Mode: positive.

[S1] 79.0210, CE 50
79.0211 [100][C2H7OS+ precursor] 63.9977 [23] 61.0107 [7][C2H5S+ (H2O lost)] 51.5761 [4]
Result: [M+H]+ of C2H6OS: Dimethyl sulfoxide, C[S+](C)[O-]. Observed at 444 s.
Structure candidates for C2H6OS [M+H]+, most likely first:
0.90 Dimethyl sulfoxide, C[S+](C)[O-]
0.10 none of these

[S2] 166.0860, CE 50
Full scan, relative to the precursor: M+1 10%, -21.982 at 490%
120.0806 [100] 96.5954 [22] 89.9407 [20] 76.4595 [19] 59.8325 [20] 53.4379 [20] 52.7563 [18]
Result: Ion formula C9H12NO2+; adduct and structure open. This scan alone may not settle the call. Some main peaks are unassigned, so the spectrum may be mixed. Observed at 445 s.

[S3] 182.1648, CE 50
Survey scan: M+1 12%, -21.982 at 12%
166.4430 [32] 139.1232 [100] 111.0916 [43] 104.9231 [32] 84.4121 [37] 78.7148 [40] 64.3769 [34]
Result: Ion C10H20N3+, likely [M+H]+ of C10H19N3; structure open. Some main peaks are unassigned, so the spectrum may be mixed. Observed at 445 s.

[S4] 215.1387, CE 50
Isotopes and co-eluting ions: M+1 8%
215.1389 [100][C10H19N2O3+ precursor] 169.1332 [52][C9H17N2O+ (CH2O2 lost)] 107.0277 [6] 58.0651 [18][C3H8N+]
Result: Ion C10H19N2O3+, likely [M+H]+ of C10H18N2O3; structure open. Likely class: Carboxylic acids and derivatives. Observed at 444 s.

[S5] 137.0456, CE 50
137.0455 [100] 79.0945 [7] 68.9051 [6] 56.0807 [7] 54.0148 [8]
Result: Best ion formula, uncertain: C5H5N4O+. This scan alone may not settle the call. Observed at 444 s.

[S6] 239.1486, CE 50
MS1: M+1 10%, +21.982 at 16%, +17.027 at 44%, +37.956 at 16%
221.1323 [18] 188.2165 [19] 156.0193 [18] 148.0650 [18] 133.0868 [24][C6H13O3+] 89.0594 [100][C4H9O2+] 54.0595 [22]
Result: [M+H]+ of C10H22O6; best candidate, uncertain: pentaethylene glycol, OCCOCCOCCOCCOCCO. Observed at 445 s.
Structure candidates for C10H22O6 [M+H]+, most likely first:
0.57 pentaethylene glycol, OCCOCCOCCOCCOCCO
0.43 none of these

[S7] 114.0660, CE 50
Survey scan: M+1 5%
114.0659 [100][C4H8N3O+ precursor] 86.0715 [10][C3H8N3+ (CO lost)] 86.0602 [9] 72.0805 [38] 58.0652 [10][C3H8N+ (CN2O lost)] 44.0494 [92][C2H6N+ (C2H2N2O lost)] 43.0179 [7][C2H3O+ (C2H5N3 lost)]
Result: Likely Creatinine, CN1CC(=O)NC1=N (C4H7N3O, [M+H]+). Likely class: Carboxylic acids and derivatives. Observed at 445 s.
Structure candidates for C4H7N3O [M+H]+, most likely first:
0.87 Creatinine, CN1CC(=O)NC1=N
0.13 none of these

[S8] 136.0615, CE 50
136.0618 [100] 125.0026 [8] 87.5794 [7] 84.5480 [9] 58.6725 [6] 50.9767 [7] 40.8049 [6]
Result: Ion formula C5H6N5+; adduct and structure open. This scan alone may not settle the call. Observed at 444 s.

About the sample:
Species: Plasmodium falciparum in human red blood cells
Acquired on: Thermo Orbitrap Exploris 240
Health: infected
Strain: PfD7-GFP
Dose: 41 µM
Time: 12 h
Material: red blood cells
Sample: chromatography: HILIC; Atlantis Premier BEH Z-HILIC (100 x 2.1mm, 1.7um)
Study: A Metabolite-Based Resistance Mechanism Against Malaria
Repository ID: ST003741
